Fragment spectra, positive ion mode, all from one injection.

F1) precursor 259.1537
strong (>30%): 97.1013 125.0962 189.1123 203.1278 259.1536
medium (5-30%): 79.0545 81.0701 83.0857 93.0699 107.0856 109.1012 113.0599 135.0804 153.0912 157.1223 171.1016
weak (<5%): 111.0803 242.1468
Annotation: Small ions: 171.1016 C9H15O3+, 157.1223 C9H17O2+, 125.0962 C8H13O+, 113.0599 C6H9O2+, 109.1012 C8H13+, 107.0856 C8H11+, 97.1013 C7H13+, 93.0699 C7H9+, 83.0857 C6H11+, 81.0701 C6H9+, 79.0545 C6H7+. No formula scored well. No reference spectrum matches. It comes off at 6.4 min.

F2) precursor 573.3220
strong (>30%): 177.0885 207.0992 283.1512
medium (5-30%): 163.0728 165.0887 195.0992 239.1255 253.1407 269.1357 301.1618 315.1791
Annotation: No formula scored well. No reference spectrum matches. It comes off at 6.4 min.

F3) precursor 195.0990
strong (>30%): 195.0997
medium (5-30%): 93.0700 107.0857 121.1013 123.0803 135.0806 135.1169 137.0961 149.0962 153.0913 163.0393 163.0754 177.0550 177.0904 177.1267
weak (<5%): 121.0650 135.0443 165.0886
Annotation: Small ions: 153.0913 C9H13O2+, 123.0803 C8H11O+, 121.0650 C8H9O+. No formula scored well. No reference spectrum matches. It comes off at 6.0 min.

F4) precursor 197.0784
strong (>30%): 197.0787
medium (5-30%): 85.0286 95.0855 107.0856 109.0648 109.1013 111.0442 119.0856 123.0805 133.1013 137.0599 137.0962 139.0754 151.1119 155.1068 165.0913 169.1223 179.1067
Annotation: Small ions: 95.0855 C7H11+, 85.0286 C4H5O2+. No formula scored well. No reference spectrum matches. It comes off at 5.8 min.

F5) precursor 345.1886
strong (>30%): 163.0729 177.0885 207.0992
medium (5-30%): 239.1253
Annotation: No formula scored well. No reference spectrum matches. It comes off at 5.8 min.

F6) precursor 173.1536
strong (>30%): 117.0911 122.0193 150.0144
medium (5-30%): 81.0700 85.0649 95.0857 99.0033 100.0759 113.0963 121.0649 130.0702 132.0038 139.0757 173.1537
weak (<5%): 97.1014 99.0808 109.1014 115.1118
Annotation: Small ions: 117.0911 C6H13O2+, 113.0963 C7H13O+, 100.0759 C5H10NO+, 85.0649 C5H9O+. No formula scored well. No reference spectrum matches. It comes off at 6.8 min.

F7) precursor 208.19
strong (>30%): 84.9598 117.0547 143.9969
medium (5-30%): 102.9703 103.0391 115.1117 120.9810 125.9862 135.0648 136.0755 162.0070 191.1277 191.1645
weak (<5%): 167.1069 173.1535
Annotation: No formula scored well. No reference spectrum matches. It comes off at 6.9 min.

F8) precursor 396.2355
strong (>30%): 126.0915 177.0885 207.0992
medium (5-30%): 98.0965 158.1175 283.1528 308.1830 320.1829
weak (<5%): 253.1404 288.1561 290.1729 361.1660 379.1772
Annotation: Small ions: 158.1175 C8H16NO2+, 126.0915 C7H12NO+, 98.0965 C6H12N+. No formula scored well. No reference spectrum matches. It comes off at 6.8 min.

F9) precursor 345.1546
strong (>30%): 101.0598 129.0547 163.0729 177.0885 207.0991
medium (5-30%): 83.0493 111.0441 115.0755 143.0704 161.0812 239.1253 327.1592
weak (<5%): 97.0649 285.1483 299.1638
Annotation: Small ions: 161.0812 C7H13O4+, 143.0704 C7H11O3+, 129.0547 C6H9O3+, 115.0755 C6H11O2+, 111.0441 C6H7O2+, 101.0598 C5H9O2+, 83.0493 C5H7O+. No formula scored well. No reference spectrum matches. It comes off at 6.7 min.

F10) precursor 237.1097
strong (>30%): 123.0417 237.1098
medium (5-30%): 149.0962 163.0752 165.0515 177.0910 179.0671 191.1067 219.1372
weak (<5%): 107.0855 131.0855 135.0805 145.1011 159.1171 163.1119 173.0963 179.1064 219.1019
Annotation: Small ions: 107.0855 C8H11+. No formula scored well. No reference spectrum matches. It comes off at 5.8 min.

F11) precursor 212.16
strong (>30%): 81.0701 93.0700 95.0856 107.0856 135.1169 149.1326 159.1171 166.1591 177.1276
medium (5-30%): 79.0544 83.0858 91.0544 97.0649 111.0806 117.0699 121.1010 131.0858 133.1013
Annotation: No formula scored well. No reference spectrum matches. It comes off at 6.6 min.

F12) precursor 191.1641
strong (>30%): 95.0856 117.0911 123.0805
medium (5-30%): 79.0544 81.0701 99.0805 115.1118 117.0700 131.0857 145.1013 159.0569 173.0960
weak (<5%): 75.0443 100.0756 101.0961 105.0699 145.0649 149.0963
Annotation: Small ions: 117.0911 C6H13O2+, 115.1118 C7H15O+. No formula scored well. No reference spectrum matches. It comes off at 6.7 min.

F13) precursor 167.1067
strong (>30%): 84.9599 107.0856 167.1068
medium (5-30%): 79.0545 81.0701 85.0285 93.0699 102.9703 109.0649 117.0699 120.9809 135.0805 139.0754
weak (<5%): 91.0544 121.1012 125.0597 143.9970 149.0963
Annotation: Small ions: 135.0805 C9H11O+, 109.0649 C7H9O+, 107.0856 C8H11+, 93.0699 C7H9+, 85.0285 C4H5O2+, 81.0701 C6H9+, 79.0545 C6H7+. No formula scored well. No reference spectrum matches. It comes off at 6.1 min.

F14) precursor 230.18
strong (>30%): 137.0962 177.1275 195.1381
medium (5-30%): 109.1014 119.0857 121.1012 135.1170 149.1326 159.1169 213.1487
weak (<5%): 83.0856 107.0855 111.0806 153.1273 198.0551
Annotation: No formula scored well. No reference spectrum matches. It comes off at 6.7 min.

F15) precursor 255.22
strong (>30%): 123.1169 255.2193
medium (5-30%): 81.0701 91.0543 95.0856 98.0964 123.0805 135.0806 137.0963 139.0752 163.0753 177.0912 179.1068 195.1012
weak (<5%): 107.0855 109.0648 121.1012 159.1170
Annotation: No formula scored well. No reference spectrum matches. It comes off at 6.4 min.

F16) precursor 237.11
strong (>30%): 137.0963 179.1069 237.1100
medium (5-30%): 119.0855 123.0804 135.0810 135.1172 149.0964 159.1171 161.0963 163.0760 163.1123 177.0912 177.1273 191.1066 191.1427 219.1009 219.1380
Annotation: Small ions: 137.0963 C9H13O+, 135.1172 C10H15+, 123.0804 C8H11O+. No formula scored well. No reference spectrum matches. It comes off at 6.9 min.

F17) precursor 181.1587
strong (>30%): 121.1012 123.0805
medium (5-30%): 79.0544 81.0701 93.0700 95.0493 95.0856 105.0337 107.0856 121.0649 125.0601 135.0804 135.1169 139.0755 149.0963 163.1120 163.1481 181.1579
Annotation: Small ions: 163.1481 C12H19+, 135.1169 C10H15+, 123.0805 C8H11O+, 121.1012 C9H13+, 107.0856 C8H11+, 95.0856 C7H11+, 95.0493 C6H7O+, 93.0700 C7H9+, 81.0701 C6H9+, 79.0544 C6H7+. No formula scored well. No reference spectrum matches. It comes off at 6.7 min.

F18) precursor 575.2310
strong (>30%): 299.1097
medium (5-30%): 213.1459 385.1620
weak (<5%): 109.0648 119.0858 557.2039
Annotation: No formula scored well. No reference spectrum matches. It comes off at 6.8 min.

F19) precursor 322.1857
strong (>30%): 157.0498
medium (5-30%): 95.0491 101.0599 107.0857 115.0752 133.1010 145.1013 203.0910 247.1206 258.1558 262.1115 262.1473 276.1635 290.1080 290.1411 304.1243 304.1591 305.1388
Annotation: Small ions: 115.0752 C6H11O2+, 107.0857 C8H11+, 101.0599 C5H9O2+, 95.0491 C6H7O+. No formula scored well. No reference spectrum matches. It comes off at 6.8 min.

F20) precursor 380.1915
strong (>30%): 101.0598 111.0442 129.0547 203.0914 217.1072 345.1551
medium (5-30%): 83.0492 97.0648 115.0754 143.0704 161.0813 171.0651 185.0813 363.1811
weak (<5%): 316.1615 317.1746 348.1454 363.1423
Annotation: Small ions: 161.0813 C7H13O4+, 143.0704 C7H11O3+, 129.0547 C6H9O3+, 115.0754 C6H11O2+, 111.0442 C6H7O2+, 101.0598 C5H9O2+, 97.0648 C6H9O+, 83.0492 C5H7O+. No formula scored well. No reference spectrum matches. It comes off at 6.7 min.

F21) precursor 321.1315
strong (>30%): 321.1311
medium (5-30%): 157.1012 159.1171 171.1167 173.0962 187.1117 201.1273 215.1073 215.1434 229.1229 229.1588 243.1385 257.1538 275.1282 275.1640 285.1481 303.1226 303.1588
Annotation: Small ions: 171.1167 C13H15+, 159.1171 C12H15+, 157.1012 C12H13+. No formula scored well. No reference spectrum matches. It comes off at 6.2 min.

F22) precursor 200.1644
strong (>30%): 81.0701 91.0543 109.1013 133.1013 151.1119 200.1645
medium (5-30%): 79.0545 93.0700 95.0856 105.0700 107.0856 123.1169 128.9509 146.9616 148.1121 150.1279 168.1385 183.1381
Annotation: Small ions: 168.1385 C10H18NO+, 123.1169 C9H15+, 109.1013 C8H13+, 95.0856 C7H11+, 81.0701 C6H9+. No formula scored well. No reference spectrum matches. It comes off at 6.7 min.

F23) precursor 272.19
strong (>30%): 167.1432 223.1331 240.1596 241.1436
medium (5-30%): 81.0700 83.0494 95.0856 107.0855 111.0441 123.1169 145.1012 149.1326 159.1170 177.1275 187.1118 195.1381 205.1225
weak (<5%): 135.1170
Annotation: Small ions: 149.1326 C11H17+, 123.1169 C9H15+, 107.0855 C8H11+, 95.0856 C7H11+, 81.0700 C6H9+. No formula scored well. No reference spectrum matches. It comes off at 6.6 min.

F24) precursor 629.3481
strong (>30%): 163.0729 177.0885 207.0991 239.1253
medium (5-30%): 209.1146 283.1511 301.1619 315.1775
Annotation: No formula scored well. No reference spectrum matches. It comes off at 6.3 min.

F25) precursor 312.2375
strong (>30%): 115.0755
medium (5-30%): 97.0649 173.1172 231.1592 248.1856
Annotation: Small ions: 97.0649 C6H9O+. No formula scored well. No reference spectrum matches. It comes off at 6.0 min.

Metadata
Source given for the study: environmental samples
Instrument: Q Exactive
Latitude and longitude as deposited: 34.85 N, 121.40 W
Method: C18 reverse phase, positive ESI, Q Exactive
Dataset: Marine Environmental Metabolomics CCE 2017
